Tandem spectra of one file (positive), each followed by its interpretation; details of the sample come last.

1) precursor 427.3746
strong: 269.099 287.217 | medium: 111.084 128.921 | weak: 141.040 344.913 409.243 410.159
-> Composition C26H51O4+; not identified further. A better scan would help confirm this. Some main peaks are unassigned, so the spectrum may be mixed. Elutes at 4.0 min.

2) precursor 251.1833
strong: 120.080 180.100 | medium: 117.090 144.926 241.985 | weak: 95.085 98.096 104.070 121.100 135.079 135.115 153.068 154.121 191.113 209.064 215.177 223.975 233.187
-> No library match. No formula scored well. Low-mass fragments fit 117.090 C6H13O2+. Elutes at 4.2 min.

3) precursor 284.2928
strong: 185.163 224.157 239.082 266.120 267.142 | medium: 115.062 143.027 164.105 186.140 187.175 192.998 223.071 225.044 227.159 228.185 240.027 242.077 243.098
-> Ion formula probably C18H38NO+. Some main peaks are unassigned, so the spectrum may be mixed. Elutes at 4.7 min.

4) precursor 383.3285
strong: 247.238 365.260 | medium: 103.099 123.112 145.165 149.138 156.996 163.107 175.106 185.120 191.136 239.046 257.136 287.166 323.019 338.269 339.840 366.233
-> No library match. No formula scored well. Low-mass fragments fit 163.107 C6H15N2O3+, 149.138 C5H17N4O+. Elutes at 4.2 min.

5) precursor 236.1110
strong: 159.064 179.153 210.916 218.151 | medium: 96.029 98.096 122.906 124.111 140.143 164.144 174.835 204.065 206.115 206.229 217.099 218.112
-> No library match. No formula scored well. Low-mass fragments fit 124.111 C8H14N+, 98.096 C6H12N+. Elutes at 4.5 min.

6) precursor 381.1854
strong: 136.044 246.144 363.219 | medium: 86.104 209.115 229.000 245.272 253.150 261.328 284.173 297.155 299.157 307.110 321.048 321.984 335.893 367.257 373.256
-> C16H25N6O5+; most likely C16H24N6O5 as [M+H]+. No structure assigned. Likely class: Purine nucleosides. A better scan would help confirm this. Elutes at 3.8 min.
Peak assignments: 299.157 C14H23N2O5+; 297.155 C13H21N4O4+; 284.173 C15H20N6+•; 246.144 C10H20N3O4+; 209.115 C12H17O3+

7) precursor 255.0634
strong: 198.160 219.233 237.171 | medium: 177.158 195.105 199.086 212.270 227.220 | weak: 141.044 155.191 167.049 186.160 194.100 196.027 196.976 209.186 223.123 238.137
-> Ion formula probably C15H11O4+. A better scan would help confirm this. Some main peaks are unassigned, so the spectrum may be mixed. Elutes at 4.3 min.

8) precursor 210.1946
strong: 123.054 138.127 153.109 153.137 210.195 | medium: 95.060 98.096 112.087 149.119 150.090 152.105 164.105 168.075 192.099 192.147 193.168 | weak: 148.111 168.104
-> Ion formula probably C12H24N3+. Elutes at 3.9 min.
Peak assignments: 210.195 precursor; 193.168 C12H21N2+; 153.137 C9H17N2+; 138.127 C9H16N+; 112.087 C5H10N3+; 98.096 C6H12N+; 95.060 C5H7N2+

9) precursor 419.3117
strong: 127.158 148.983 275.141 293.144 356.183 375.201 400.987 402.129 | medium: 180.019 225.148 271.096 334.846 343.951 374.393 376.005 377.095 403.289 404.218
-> Ion formula probably C26H43O4+. Some main peaks are unassigned, so the spectrum may be mixed. Elutes at 4.4 min.

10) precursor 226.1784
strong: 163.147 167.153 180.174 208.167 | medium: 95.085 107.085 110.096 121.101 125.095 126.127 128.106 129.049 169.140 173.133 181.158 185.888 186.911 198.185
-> Composition C13H24NO2+; not identified further. Elutes at 4.1 min.
Peak assignments: 208.167 C13H22NO+; 181.158 C12H21O+; 180.174 C12H22N+; 163.147 C12H19+; 128.106 C7H14NO+; 126.127 C8H16N+; 125.095 C8H13O+; 121.101 C9H13+; 110.096 C7H12N+; 107.085 C8H11+; 95.085 C7H11+

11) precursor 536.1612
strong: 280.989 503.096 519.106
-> Reads as siloxane background ion. A better scan would help confirm this. Elutes at 4.6 min.

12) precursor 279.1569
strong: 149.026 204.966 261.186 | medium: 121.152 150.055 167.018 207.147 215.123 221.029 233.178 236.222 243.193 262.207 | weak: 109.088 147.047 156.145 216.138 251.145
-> Ion formula probably C16H23O4+. A better scan would help confirm this. Some main peaks are unassigned, so the spectrum may be mixed. Elutes at 3.9 min.

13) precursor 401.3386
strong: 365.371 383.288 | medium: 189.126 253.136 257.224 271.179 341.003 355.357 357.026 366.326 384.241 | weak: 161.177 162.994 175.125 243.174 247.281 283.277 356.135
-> Ion formula probably C27H45O2+. A better scan would help confirm this. Some main peaks are unassigned, so the spectrum may be mixed. Elutes at 4.6 min.

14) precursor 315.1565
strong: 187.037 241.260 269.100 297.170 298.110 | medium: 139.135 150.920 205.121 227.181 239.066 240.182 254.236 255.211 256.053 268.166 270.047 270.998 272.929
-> Ion formula probably C19H23O4+. Some main peaks are unassigned, so the spectrum may be mixed. Elutes at 4.0 min.

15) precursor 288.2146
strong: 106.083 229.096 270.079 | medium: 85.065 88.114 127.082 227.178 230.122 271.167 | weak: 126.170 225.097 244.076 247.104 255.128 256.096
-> Ion formula probably C15H30NO4+. Some main peaks are unassigned, so the spectrum may be mixed. Elutes at 4.5 min.

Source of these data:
Species: Mus musculus
Material: lung
Strain: C57BL/6J
Method: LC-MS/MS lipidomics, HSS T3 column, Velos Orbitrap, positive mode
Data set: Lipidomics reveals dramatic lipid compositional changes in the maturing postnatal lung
Keywords: lipidomics, metabolomics, lung, development, proteomics
